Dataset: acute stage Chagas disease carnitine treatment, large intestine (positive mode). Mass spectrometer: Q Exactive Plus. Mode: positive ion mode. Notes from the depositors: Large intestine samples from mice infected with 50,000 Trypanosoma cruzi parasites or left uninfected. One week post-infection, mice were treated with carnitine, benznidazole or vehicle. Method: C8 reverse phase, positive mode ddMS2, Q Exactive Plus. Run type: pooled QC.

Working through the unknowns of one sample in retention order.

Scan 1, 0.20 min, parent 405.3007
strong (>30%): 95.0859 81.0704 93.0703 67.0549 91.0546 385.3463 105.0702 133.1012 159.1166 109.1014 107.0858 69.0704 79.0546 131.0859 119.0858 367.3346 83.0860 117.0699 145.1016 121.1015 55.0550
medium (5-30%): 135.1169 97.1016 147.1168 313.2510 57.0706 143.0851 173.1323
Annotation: Ion C25H41O4+, likely [M+H]+ of C25H40O4; structure open.
Annotated peaks: 173.1323 C13H17+ | 159.1166 C12H15+ | 147.1168 C11H15+ | 145.1016 C11H13+ | 143.0851 C11H11+ | 135.1169 C10H15+ | 133.1012 C10H13+ | 131.0859 C10H11+ | 121.1015 C9H13+ | 119.0858 C9H11+ | 117.0699 C9H9+ | 109.1014 C8H13+ | 107.0858 C8H11+ | 105.0702 C8H9+ | 97.1016 C7H13+ | 95.0859 C7H11+ | 93.0703 C7H9+ | 91.0546 C7H7+ | 83.0860 C6H11+ | 81.0704 C6H9+ | 79.0546 C6H7+ | 69.0704 C5H9+ | 67.0549 C5H7+ | 57.0706 C4H9+ | 55.0550 C4H7+

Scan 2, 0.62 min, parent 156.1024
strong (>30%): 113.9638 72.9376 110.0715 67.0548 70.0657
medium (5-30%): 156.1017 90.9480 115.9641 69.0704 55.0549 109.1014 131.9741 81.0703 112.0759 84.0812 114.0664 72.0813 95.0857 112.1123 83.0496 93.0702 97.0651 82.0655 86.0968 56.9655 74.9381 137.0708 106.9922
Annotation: Best ion formula, uncertain: C8H14NO2+. This spectrum alone may not be enough to confirm it.

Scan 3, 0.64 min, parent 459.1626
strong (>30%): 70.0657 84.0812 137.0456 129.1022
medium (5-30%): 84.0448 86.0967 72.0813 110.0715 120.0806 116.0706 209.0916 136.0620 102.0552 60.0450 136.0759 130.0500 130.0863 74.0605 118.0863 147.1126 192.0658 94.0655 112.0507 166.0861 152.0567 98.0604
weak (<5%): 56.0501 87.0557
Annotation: Fragments with one fitting formula: 147.1126 C6H15N2O2+, 130.0500 C5H8NO3+, 120.0806 C8H10N+, 118.0863 C5H12NO2+, 116.0706 C5H10NO2+, 112.0507 C4H6N3O+, 110.0715 C5H8N3+, 102.0552 C4H8NO2+, 98.0604 C5H8NO+, 94.0655 C6H8N+, 86.0967 C5H12N+, 84.0812 C5H10N+, 84.0448 C4H6NO+, 74.0605 C3H8NO+, 72.0813 C4H10N+, 70.0657 C4H8N+, 60.0450 C2H6NO+. Formula candidates: C19H27N2O11+ (91% of fragment height). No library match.

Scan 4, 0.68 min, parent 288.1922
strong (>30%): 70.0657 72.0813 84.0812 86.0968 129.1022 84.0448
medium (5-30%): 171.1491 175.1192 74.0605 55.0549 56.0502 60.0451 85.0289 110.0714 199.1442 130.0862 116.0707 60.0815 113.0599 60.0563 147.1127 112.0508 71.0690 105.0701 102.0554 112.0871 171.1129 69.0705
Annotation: Ion C13H26N3O4+, likely [M+H]+ of C13H25N3O4; structure open.
Annotated peaks: 199.1442 C10H19N2O2+ (loss of C3H7NO2) | 171.1491 C9H19N2O+ | 171.1129 C8H15N2O2+ | 147.1127 C6H15N2O2+ | 130.0862 C6H12NO2+ | 129.1022 C6H13N2O+ | 116.0707 C5H10NO2+ | 113.0599 C6H9O2+ | 112.0871 C5H10N3+ | 112.0508 C4H6N3O+ | 110.0714 C5H8N3+ | 105.0701 C8H9+ | 102.0554 C4H8NO2+ | 86.0968 C5H12N+ | 85.0289 C4H5O2+ | 84.0812 C5H10N+ | 84.0448 C4H6NO+ | 74.0605 C3H8NO+ | 72.0813 C4H10N+ | 70.0657 C4H8N+ | 69.0705 C5H9+ | 60.0815 C3H10N+ | 60.0451 C2H6NO+ | 56.0502 C3H6N+ | 55.0549 C4H7+

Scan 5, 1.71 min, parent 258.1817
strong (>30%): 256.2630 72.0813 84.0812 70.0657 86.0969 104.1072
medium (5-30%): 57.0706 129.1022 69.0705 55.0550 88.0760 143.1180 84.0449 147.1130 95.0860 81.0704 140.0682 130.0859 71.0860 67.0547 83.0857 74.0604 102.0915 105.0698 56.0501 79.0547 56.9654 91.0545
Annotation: Best ion formula, uncertain: C12H24N3O3+.
Annotated peaks: 147.1130 C6H15N2O2+ | 143.1180 C7H15N2O+ | 130.0859 C6H12NO2+ | 129.1022 C6H13N2O+ | 105.0698 C8H9+ | 104.1072 C5H14NO+ | 102.0915 C5H12NO+ | 95.0860 C7H11+ | 91.0545 C7H7+ | 88.0760 C4H10NO+ | 86.0969 C5H12N+ | 84.0812 C5H10N+ | 84.0449 C4H6NO+ | 83.0857 C6H11+ | 81.0704 C6H9+ | 79.0547 C6H7+ | 74.0604 C3H8NO+ | 72.0813 C4H10N+ | 71.0860 C5H11+ | 70.0657 C4H8N+ | 69.0705 C5H9+ | 67.0547 C5H7+ | 57.0706 C4H9+ | 56.0501 C3H6N+ | 55.0550 C4H7+

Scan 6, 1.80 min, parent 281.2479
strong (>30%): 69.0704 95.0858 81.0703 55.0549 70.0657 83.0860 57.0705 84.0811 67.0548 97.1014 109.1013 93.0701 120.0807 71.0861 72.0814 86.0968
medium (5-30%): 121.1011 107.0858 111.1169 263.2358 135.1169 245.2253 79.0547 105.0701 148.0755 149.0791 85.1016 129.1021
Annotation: Fragments with one fitting formula: 135.1169 C10H15+, 121.1011 C9H13+, 111.1169 C8H15+, 109.1013 C8H13+, 107.0858 C8H11+, 97.1014 C7H13+, 95.0858 C7H11+, 93.0701 C7H9+, 85.1016 C6H13+, 83.0860 C6H11+, 81.0703 C6H9+, 79.0547 C6H7+, 72.0814 C4H10N+, 71.0861 C5H11+, 70.0657 C4H8N+, 69.0704 C5H9+, 67.0548 C5H7+, 57.0705 C4H9+, 55.0549 C4H7+. No formula scored well. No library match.

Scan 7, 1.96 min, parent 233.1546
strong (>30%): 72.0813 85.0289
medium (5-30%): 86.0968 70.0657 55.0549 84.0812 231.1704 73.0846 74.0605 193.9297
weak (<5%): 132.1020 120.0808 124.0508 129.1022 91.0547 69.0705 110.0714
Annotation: Fragments with one fitting formula: 86.0968 C5H12N+, 85.0289 C4H5O2+, 84.0812 C5H10N+, 72.0813 C4H10N+, 70.0657 C4H8N+, 55.0549 C4H7+. No formula scored well. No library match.

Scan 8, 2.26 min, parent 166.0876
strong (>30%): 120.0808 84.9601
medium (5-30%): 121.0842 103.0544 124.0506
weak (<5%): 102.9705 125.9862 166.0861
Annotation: [M+H]+ of C9H11NO2; best candidate, uncertain: Phenylalanine, NC(Cc1ccccc1)C(=O)O.
Structure candidates for C9H11NO2 [M+H]+, most likely first: 0.56 Phenylalanine, NC(Cc1ccccc1)C(=O)O | 0.44 none of these
Annotated peaks: 166.0861 C9H12NO2+ (precursor) | 120.0808 C8H10N+ (loss of CH2O2) | 103.0544 C8H7+ (loss of CH5NO2)

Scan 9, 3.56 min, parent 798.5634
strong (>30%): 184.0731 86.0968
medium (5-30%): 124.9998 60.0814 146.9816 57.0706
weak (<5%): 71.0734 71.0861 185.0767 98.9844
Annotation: Best ion formula, uncertain: C42H82NNaO9P+. Another ion of the same compound would help confirm this.
Annotated peaks: 146.9816 C2H5NaO4P+ | 86.0968 C5H12N+ | 71.0861 C5H11+ | 60.0814 C3H10N+ | 57.0706 C4H9+

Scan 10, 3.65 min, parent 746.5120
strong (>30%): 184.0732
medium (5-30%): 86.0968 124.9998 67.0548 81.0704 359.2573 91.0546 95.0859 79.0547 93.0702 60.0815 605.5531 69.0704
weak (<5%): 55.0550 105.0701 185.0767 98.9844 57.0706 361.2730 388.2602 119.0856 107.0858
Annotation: Best ion formula, uncertain: C41H74NNaO7P+. Another ion of the same compound would help confirm this.
Annotated peaks: 605.5531 C39H73O4+ | 105.0701 C8H9+ | 95.0859 C7H11+ | 93.0702 C7H9+ | 91.0546 C7H7+ | 86.0968 C5H12N+ | 81.0704 C6H9+ | 79.0547 C6H7+ | 69.0704 C5H9+ | 67.0548 C5H7+ | 60.0815 C3H10N+ | 55.0550 C4H7+

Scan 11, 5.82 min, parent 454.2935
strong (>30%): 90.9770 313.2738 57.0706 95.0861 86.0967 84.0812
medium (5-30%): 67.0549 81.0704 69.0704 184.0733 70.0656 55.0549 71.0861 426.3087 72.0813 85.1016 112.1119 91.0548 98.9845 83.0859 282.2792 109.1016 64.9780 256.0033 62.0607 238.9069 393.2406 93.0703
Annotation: Ion formula C21H45NO7P+; adduct and structure open.
Annotated peaks: 393.2406 C19H38O6P+ (loss of C2H7NO) | 313.2738 C19H37O3+ | 282.2792 C18H36NO+ | 184.0733 C5H15NO4P+ | 112.1119 C7H14N+ | 109.1016 C8H13+ | 98.9845 H4O4P+ | 95.0861 C7H11+ | 93.0703 C7H9+ | 91.0548 C7H7+ | 86.0967 C5H12N+ | 85.1016 C6H13+ | 84.0812 C5H10N+ | 83.0859 C6H11+ | 81.0704 C6H9+ | 72.0813 C4H10N+ | 71.0861 C5H11+ | 70.0656 C4H8N+ | 69.0704 C5H9+ | 67.0549 C5H7+ | 62.0607 C2H8NO+ | 57.0706 C4H9+ | 55.0549 C4H7+

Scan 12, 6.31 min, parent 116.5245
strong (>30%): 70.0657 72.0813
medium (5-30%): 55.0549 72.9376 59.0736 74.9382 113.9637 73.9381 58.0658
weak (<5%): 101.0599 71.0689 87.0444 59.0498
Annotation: No formula scored well. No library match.
